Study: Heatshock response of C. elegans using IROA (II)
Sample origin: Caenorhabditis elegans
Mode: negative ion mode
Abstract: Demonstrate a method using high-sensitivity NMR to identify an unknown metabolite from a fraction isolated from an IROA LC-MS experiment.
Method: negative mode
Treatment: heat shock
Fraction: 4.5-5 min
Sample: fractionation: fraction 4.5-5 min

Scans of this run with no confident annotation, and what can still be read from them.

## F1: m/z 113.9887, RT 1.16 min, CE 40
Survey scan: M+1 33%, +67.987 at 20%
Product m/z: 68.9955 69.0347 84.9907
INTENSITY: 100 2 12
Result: Likely Trifluoroacetic acid, O=C(O)C(F)(F)F (C2HF3O2, [M-H]-). What was isolated is the M+1 isotope of that ion. (p = 0.77)

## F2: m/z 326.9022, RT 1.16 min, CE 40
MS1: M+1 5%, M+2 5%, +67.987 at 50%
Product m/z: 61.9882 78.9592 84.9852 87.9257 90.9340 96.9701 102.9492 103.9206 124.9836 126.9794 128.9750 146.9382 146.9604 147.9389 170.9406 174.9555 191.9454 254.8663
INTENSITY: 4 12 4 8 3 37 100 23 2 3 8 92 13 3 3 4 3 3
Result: Likely inorganic or metal-containing ion. (p = 0.80)

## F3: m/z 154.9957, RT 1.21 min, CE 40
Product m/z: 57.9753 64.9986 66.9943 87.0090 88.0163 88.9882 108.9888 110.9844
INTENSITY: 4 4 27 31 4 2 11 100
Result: Ion formula C4H4NaO5-; adduct and structure open. This ion alone may not settle the call. Much of the strong signal is not assigned to this ion. The spectrum may be mixed.
